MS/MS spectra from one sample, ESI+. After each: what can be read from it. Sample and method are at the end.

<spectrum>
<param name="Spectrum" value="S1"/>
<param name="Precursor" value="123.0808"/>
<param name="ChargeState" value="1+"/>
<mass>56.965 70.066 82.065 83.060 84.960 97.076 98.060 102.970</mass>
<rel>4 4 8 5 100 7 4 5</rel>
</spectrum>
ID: Best ion formula, uncertain: C8H11O+. May be an in-source fragment. Much of the strong signal is not assigned to this ion. tR 0.6 min.

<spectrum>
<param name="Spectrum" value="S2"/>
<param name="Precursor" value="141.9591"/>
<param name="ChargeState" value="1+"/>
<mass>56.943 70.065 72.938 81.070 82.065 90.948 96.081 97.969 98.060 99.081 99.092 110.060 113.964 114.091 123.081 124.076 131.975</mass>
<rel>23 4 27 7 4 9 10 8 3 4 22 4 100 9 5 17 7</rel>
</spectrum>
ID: Probably not a sample metabolite as such: iron adduct ion, FeC3H4NO2+. Estimated probability 0.97. tR 0.6 min.

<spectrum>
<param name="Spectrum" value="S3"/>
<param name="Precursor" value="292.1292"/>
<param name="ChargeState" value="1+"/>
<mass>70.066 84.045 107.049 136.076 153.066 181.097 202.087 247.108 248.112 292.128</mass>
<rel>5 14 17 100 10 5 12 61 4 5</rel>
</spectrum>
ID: Best ion formula, uncertain: C14H18N3O4+. Class: Carboxylic acids and derivatives. Estimated probability 0.76. tR 0.7 min.

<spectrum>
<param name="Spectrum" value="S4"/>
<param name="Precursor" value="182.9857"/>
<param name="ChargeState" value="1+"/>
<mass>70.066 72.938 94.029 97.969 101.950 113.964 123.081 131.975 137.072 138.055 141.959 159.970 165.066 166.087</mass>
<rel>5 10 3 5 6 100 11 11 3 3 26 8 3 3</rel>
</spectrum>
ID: Probably not a sample metabolite as such: iron adduct ion, FeC5H7N2O2+. Estimated probability 0.70. tR 0.6 min.

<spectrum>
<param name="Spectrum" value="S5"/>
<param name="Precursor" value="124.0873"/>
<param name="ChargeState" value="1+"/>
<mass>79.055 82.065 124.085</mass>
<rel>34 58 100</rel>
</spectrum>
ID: Ion C6H10N3+, likely [M+H]+ of C6H9N3; structure open. A better scan would help confirm this. Estimated probability 0.79. tR 0.6 min.
Ranked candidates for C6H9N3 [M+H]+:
2-amino-4,6-dimethylpyrimidine, Cc1cc(C)nc(N)n1 27%
3,6-dimethyl-6H-1,2,4-triazepine, CC1=NN=CC(C)C=N1 4%
3a,4,7,7a-tetrahydro-1H-benzotriazole, C1=CCC2NN=NC2C1 3%
not listed 66%

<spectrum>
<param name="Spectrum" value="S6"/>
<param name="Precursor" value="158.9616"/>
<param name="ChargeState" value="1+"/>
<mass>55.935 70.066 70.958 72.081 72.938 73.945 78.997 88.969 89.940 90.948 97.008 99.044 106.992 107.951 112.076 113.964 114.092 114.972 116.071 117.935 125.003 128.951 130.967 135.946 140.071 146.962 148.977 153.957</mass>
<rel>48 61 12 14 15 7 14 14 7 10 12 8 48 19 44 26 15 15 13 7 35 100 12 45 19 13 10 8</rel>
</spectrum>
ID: Reads as inorganic or metal-containing ion. Estimated probability 0.80. tR 0.6 min.

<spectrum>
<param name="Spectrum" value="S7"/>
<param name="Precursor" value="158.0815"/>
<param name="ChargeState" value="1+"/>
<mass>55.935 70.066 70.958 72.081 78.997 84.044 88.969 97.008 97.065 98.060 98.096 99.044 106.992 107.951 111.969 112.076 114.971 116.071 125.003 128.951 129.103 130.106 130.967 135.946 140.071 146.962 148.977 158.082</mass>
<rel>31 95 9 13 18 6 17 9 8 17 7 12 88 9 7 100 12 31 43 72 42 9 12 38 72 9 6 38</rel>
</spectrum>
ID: Fragments: 112.076 C6H10NO+, 70.066 C4H8N+. Ion C7H12NO3+, likely [M+H]+ of C7H11NO3; structure open. tR 0.6 min.

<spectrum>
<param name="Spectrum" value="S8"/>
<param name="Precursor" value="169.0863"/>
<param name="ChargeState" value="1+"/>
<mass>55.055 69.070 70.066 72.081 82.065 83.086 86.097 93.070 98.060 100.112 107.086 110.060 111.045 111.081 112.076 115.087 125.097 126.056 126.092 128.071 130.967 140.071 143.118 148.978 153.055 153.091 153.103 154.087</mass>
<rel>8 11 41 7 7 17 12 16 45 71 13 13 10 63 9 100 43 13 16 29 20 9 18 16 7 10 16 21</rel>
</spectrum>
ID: Losses from the precursor: CO2 to 125.097, C3H2O3 to 83.086. By mass alone: 128.071 C6H10NO2+, 126.056 C6H8NO2+, 125.097 C8H13O+, 115.087 C5H11N2O+, 111.081 C7H11O+, 98.060 C5H8NO+, 93.070 C7H9+, 83.086 C6H11+. tR 0.6 min.

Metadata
Sample origin: Homo sapiens
Mass spectrometer: Q Exactive
Preparation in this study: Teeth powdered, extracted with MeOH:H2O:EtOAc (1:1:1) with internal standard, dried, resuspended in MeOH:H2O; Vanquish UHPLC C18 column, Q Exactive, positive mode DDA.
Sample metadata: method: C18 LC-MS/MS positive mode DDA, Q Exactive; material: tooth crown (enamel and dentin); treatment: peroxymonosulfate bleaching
Title: phase 3 300 human teeth samples
